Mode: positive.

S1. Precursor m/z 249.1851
79.0550|0.03  118.0782|0.03  133.1015|0.06 [C10H13+]  150.0677|0.54 [C9H10O2+•]  151.0711|0.04  160.1249|0.19 [C12H16+•]  161.0963|1.00 [C11H13O+ (C5H12O lost)]  161.1272|0.02  162.0996|0.10  176.1198|0.08  191.0705|0.03
Result: Ion C16H25O2+, likely [M+H]+ of C16H24O2; structure open. Estimated probability 0.86. Elutes at 315 s.

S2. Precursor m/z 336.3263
69.0707|0.16 [C5H9+]  80.9485|0.14  81.0706|0.30 [C6H9+]  83.0862|0.24 [C6H11+]  90.9773|1.00  95.0862|0.35 [C7H11+]  97.1018|0.25 [C7H13+]  109.1016|0.27 [C8H13+]  121.1017|0.16 [C9H13+]  123.1173|0.21  135.1171|0.14 [C10H15+]  238.2168|0.19 [C15H28NO+ (C7H14 lost)]  281.1539|0.43  319.2996|0.16 [C22H39O+ (NH3 lost)]
Result: Tentative composition C22H42NO+. Estimated probability 0.72. Elutes at 316 s.

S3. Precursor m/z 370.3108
69.0707|0.04  81.0707|0.04 [C6H9+]  83.0863|0.04  89.0604|0.05  91.0548|1.00 [C7H7+]  92.0582|0.06  95.0861|0.05 [C7H11+]  101.0603|0.05  108.0813|0.23 [C7H10N+]  109.1017|0.04 [C8H13+]  111.0445|0.04  129.0550|0.10  147.0654|0.13  327.0783|0.15
Result: Likely the lipid FA 18:2 amide of benzylamine (C25H39NO, [M+H]+). Estimated probability 0.87. Elutes at 318 s.

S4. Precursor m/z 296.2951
57.0708|0.23 [C4H9+]  69.0707|0.20 [C5H9+]  71.0864|0.21 [C5H11+]  80.9486|0.20  83.0863|0.28 [C6H11+]  85.1020|0.19 [C6H13+]  95.0862|0.24 [C7H11+]  97.1019|0.27 [C7H13+]  100.0763|0.20 [C5H10NO+]  114.0918|0.36 [C6H12NO+]  128.1073|0.28 [C7H14NO+]  142.1229|0.17 [C8H16NO+]  164.9203|0.37  296.2955|1.00 [C19H38NO+ (precursor)]
Result: The ion is C19H38NO+. Estimated probability 0.92. Elutes at 318 s.

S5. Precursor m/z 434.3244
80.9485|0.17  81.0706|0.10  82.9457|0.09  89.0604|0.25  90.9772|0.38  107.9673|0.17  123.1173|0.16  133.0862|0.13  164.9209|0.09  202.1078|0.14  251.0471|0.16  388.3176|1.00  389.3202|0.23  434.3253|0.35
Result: By mass alone: 89.0604 C4H9O2+, 81.0706 C6H9+. Formula: undetermined. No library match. Elutes at 319 s.

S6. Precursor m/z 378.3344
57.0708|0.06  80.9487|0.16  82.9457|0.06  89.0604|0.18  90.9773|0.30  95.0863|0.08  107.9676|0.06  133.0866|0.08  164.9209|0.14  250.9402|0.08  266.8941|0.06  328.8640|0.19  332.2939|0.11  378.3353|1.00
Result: The ion is C22H45NNaO2+. This ion alone may not settle the call. Elutes at 319 s.

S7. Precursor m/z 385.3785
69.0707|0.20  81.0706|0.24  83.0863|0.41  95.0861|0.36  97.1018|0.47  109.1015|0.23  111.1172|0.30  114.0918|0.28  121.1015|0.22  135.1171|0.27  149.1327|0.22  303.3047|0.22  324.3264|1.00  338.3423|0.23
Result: Candidate ion formulas, none certain: C23H49N2O2+ 0.53. If right, neutral C23H48N2O2, [M+H]+. If C23H49N2O2+: peaks explained: 338.3423 C22H44NO+, 324.3264 C21H42NO+, 303.3047 C22H39+, 149.1327 C11H17+, 135.1171 C10H15+, 121.1015 C9H13+, 114.0918 C6H12NO+, 111.1172 C8H15+, 109.1015 C8H13+, 97.1018 C7H13+, 95.0861 C7H11+, 83.0863 C6H11+, 81.0706 C6H9+, 69.0707 C5H9+. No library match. Elutes at 319 s.

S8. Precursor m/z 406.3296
360.3241|1.00 [C22H43NNaO+ (CH2O2 lost)]  361.3273|0.21  406.3292|0.23 [C23H45NNaO3+ (precursor)]
Result: Tentative composition C23H45NNaO3+. Estimated probability 0.63. Elutes at 320 s.
Chance of each structure for C23H45NO3 [M+Na]+: Serinolamide A, CCCCCCCCCCCCCC=CCCC(=O)N(C)C(CO)COC 0.26 | other 0.74

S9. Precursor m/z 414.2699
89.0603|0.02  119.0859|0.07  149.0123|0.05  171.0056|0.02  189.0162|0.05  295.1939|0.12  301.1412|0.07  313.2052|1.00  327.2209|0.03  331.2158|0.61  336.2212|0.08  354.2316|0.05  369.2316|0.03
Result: Tentative composition C18H40NO9+. The call may need more than this one scan. Some main peaks are unassigned, so the spectrum may be mixed. Elutes at 322 s.

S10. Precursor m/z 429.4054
81.0706|0.22 [C6H9+]  83.0861|0.22 [C6H11+]  91.0579|0.21  95.0862|0.29 [C7H11+]  97.1015|0.33 [C7H13+]  109.1017|0.17 [C8H13+]  111.1171|0.21 [C8H15+]  135.1169|0.23 [C10H15+]  149.1329|0.18 [C11H17+]  303.3054|0.32 [C22H39+]  321.3155|0.47 [C22H41O+]  338.3420|1.00 [C22H44NO+ (C3H9NO2 lost)]  339.3463|0.18  359.0293|0.23
Result: Tentative composition C25H53N2O3+. A better scan would help confirm this. Estimated probability 0.76. Elutes at 322 s.

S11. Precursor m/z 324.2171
57.0707|0.50 [C4H9+]  69.0706|0.53 [C5H9+]  71.0863|0.37 [C5H11+]  80.9486|1.00  81.0706|0.78 [C6H9+]  83.0860|0.74 [C6H11+]  95.0861|0.84 [C7H11+]  97.1019|0.72 [C7H13+]  107.9672|0.44  109.1016|0.82 [C8H13+]  121.1015|0.38 [C9H13+]  123.1170|0.45  149.0237|0.74 [C8H5O3+]  300.0607|0.50
Result: Tentative composition C18H30NO4+. Estimated probability 0.60. Elutes at 324 s.

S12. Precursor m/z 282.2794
57.0708|0.26 [C4H9+]  69.0707|0.27 [C5H9+]  81.0706|0.30 [C6H9+]  83.0862|0.40 [C6H11+]  89.0604|0.32  95.0861|0.41 [C7H11+]  97.1017|0.46 [C7H13+]  109.1016|0.27 [C8H13+]  111.1173|0.26 [C8H15+]  114.0918|0.22 [C6H12NO+]  121.0651|0.53  121.1015|0.25 [C9H13+]  135.1171|0.29 [C10H15+]  282.2793|1.00 [C18H36NO+ (precursor)]
Result: The ion is C18H36NO+. Estimated probability 0.97. Elutes at 325 s.

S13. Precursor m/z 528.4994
57.0708|0.28 [C4H9+]  71.0864|0.45 [C5H11+]  80.9486|0.73  82.9454|0.16  85.1018|0.36 [C6H13+]  87.0446|0.15 [C4H7O2+]  89.0604|1.00  90.9772|0.38  105.0704|0.19 [C8H9+]  107.9673|0.31  129.0549|0.19 [C6H9O3+]  133.0863|0.58  147.0652|0.22 [C6H11O4+]  256.2640|0.22 [C16H34NO+]
Result: Tentative composition C32H66NO4+. This ion alone may not settle the call. Estimated probability 0.81. Elutes at 333 s.

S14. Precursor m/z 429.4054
81.0705|0.17 [C6H9+]  83.0863|0.28 [C6H11+]  91.0579|0.26  95.0861|0.22 [C7H11+]  97.1018|0.35 [C7H13+]  109.1016|0.18 [C8H13+]  111.1172|0.20 [C8H15+]  123.1172|0.17  135.1171|0.23 [C10H15+]  303.3045|0.37 [C22H39+]  321.3154|0.42 [C22H41O+]  338.3420|1.00 [C22H44NO+ (C3H9NO2 lost)]  339.3439|0.18  359.0290|0.22
Result: Tentative composition C25H53N2O3+. A better scan would help confirm this. Estimated probability 0.76. Elutes at 333 s.

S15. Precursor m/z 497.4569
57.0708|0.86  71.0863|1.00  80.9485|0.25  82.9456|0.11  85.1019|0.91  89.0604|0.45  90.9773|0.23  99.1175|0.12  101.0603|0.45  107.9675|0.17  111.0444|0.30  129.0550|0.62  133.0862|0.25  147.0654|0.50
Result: By mass alone: 111.0444 C6H7O2+, 101.0603 C5H9O2+, 99.1175 C7H15+, 89.0604 C4H9O2+, 85.1019 C6H13+, 71.0863 C5H11+, 57.0708 C4H9+. Formula: undetermined. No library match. Elutes at 334 s.

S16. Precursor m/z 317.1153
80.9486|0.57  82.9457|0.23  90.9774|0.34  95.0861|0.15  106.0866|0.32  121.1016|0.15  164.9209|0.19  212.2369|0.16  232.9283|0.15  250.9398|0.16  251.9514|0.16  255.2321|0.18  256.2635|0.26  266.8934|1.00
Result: By mass alone: 121.1016 C9H13+, 106.0866 C4H12NO2+, 95.0861 C7H11+. Formula: undetermined. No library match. Elutes at 334 s.

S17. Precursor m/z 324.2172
57.0707|0.17 [C4H9+]  69.0708|0.18 [C5H9+]  71.0863|0.34 [C5H11+]  80.9486|1.00  81.0706|0.20 [C6H9+]  83.0862|0.27 [C6H11+]  88.1128|0.73  95.0861|0.25 [C7H11+]  97.1017|0.24 [C7H13+]  107.9673|0.22  109.1016|0.25 [C8H13+]  123.1173|0.20  149.0235|0.25 [C8H5O3+]  284.2944|0.32
Result: Tentative composition C18H30NO4+. Estimated probability 0.60. Elutes at 334 s.

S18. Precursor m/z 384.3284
69.0707|0.23 [C5H9+]  81.0706|0.28 [C6H9+]  83.0863|0.34 [C6H11+]  95.0862|0.34 [C7H11+]  97.1018|0.46 [C7H13+]  105.0704|0.91 [C8H9+]  109.1017|0.25 [C8H13+]  111.1172|0.27 [C8H15+]  121.1016|0.17 [C9H13+]  122.0968|1.00 [C8H12N+]  135.1172|0.24 [C10H15+]  303.3051|0.21 [C22H39+ (C4H3NO lost)]  324.3265|0.68  338.3417|0.19
Result: Tentative composition C26H42NO+. A better scan would help confirm this. Estimated probability 0.55. Elutes at 335 s.

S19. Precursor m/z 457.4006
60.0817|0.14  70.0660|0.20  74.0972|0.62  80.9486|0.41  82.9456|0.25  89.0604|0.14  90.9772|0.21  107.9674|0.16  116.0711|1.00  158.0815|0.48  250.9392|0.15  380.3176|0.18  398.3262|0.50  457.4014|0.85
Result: By mass alone: 116.0711 C5H10NO2+, 89.0604 C4H9O2+, 74.0972 C4H12N+, 70.0660 C4H8N+, 60.0817 C3H10N+. Formula: undetermined. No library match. Elutes at 335 s.

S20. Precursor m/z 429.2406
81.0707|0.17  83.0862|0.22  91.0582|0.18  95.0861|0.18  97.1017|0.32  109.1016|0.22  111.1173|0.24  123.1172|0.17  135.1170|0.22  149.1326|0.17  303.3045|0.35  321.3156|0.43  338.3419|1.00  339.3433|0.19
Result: By mass alone: 149.1326 C11H17+, 135.1170 C10H15+, 111.1173 C8H15+, 109.1016 C8H13+, 97.1017 C7H13+, 95.0861 C7H11+, 83.0862 C6H11+, 81.0707 C6H9+. Formula: undetermined. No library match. Elutes at 336 s.

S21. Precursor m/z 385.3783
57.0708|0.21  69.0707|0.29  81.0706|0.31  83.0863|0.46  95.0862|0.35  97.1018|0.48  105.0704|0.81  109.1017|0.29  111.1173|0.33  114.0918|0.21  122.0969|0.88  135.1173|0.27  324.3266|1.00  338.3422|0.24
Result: By mass alone: 135.1173 C10H15+, 122.0969 C8H12N+, 114.0918 C6H12NO+, 111.1173 C8H15+, 109.1017 C8H13+, 105.0704 C8H9+, 97.1018 C7H13+, 95.0862 C7H11+, 83.0863 C6H11+, 81.0706 C6H9+, 69.0707 C5H9+, 57.0708 C4H9+. Candidate ion formulas, none certain: C23H49N2O2+ 0.40. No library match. Elutes at 336 s.

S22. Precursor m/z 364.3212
57.0709|0.08 [C4H9+]  71.0864|0.13 [C5H11+]  74.0972|1.00 [C4H12N+]  80.9486|0.17  81.0706|0.08 [C6H9+]  89.0605|0.16  90.9773|0.16  95.0861|0.09 [C7H11+]  107.9674|0.07  149.0188|0.11  164.9205|0.21  266.2483|0.28 [C17H32NO+ (C6H10O lost)]  291.2322|0.11 [C19H31O2+ (C4H11N lost)]  364.3233|0.17 [C23H42NO2+ (precursor)]
Result: Ion C23H42NO2+, likely [M+H]+ of C23H41NO2; structure open. Estimated probability 0.84. Elutes at 336 s.

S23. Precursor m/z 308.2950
69.0707|0.17 [C5H9+]  72.0452|0.69 [C3H6NO+]  81.0707|0.16 [C6H9+]  83.0862|0.15 [C6H11+]  95.0862|0.24 [C7H11+]  97.1018|0.13 [C7H13+]  109.1016|0.18 [C8H13+]  114.0917|0.27 [C6H12NO+]  123.1173|0.11  128.1073|0.29 [C7H14NO+]  142.1229|0.26 [C8H16NO+]  156.1387|0.17 [C9H18NO+]  170.1545|0.11 [C10H20NO+]  308.2951|1.00 [C20H38NO+ (precursor)]
Result: Tentatively the lipid FA 18:2 amide of dimethylamine (C20H37NO, [M+H]+). Estimated probability 0.60. Elutes at 337 s.

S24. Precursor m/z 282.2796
57.0708|0.15 [C4H9+]  69.0707|0.15 [C5H9+]  81.0706|0.15 [C6H9+]  82.9456|0.18  83.0862|0.20 [C6H11+]  89.0603|0.27  95.0861|0.22 [C7H11+]  97.1017|0.21 [C7H13+]  109.1016|0.19 [C8H13+]  111.1174|0.11 [C8H15+]  121.0651|0.43  121.1013|0.12 [C9H13+]  135.1170|0.13 [C10H15+]  282.2793|1.00 [C18H36NO+ (precursor)]
Result: The ion is C18H36NO+. Estimated probability 0.97. Elutes at 337 s.

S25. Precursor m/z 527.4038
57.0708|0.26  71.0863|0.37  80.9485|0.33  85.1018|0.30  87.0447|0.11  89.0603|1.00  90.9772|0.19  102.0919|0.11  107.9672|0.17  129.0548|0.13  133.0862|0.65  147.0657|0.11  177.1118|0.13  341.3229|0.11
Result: By mass alone: 102.0919 C5H12NO+, 89.0603 C4H9O2+, 87.0447 C4H7O2+, 85.1018 C6H13+, 71.0863 C5H11+, 57.0708 C4H9+. Formula: undetermined. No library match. Elutes at 338 s.

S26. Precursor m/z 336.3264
57.0708|0.49 [C4H9+]  69.0707|0.37 [C5H9+]  72.0816|0.30 [C4H10N+]  74.0972|0.96 [C4H12N+]  81.0705|0.50 [C6H9+]  83.0862|0.56 [C6H11+]  90.9772|1.00  95.0861|0.70 [C7H11+]  97.1017|0.49 [C7H13+]  109.1016|0.55 [C8H13+]  123.1172|0.33  135.1171|0.25 [C10H15+]  281.1539|0.82  336.3264|0.42 [C22H42NO+ (precursor)]
Result: Tentative composition C22H42NO+. Estimated probability 0.72. Elutes at 340 s.

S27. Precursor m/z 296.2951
57.0707|0.10 [C4H9+]  58.0660|0.13 [C3H8N+]  80.9485|0.16  81.0705|0.10 [C6H9+]  83.0862|0.12 [C6H11+]  90.9773|0.15  95.0861|0.14 [C7H11+]  97.1017|0.12 [C7H13+]  114.0918|0.14 [C6H12NO+]  133.0651|0.11  164.9202|0.28  223.1444|0.18  266.8933|0.14  296.2950|1.00 [C19H38NO+ (precursor)]
Result: The ion is C19H38NO+. Estimated probability 0.92. Elutes at 340 s.

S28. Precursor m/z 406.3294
360.3239|1.00 [C22H43NNaO+ (CH2O2 lost)]  361.3270|0.21  406.3289|0.22 [C23H45NNaO3+ (precursor)]
Result: Tentative composition C23H45NNaO3+. Estimated probability 0.51. Elutes at 342 s.
Chance of each structure for C23H45NO3 [M+Na]+: Serinolamide A, CCCCCCCCCCCCCC=CCCC(=O)N(C)C(CO)COC 0.26 | other 0.74

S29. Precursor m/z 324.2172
57.0708|0.17 [C4H9+]  69.0707|0.17 [C5H9+]  71.0864|0.23 [C5H11+]  80.9486|1.00  81.0706|0.22 [C6H9+]  83.0864|0.21 [C6H11+]  88.1127|0.32  95.0861|0.29 [C7H11+]  97.1017|0.21 [C7H13+]  107.9673|0.19  109.1017|0.20 [C8H13+]  111.1174|0.12 [C8H15+]  123.1171|0.16  149.0240|0.20 [C8H5O3+]
Result: Tentative composition C18H30NO4+. Estimated probability 0.60. Elutes at 346 s.

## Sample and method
Organism: Mus musculus
Instrument: Q Exactive Plus
Run details: treatment: imidacloprid; material: cells; strain: Neuro-2a
Title: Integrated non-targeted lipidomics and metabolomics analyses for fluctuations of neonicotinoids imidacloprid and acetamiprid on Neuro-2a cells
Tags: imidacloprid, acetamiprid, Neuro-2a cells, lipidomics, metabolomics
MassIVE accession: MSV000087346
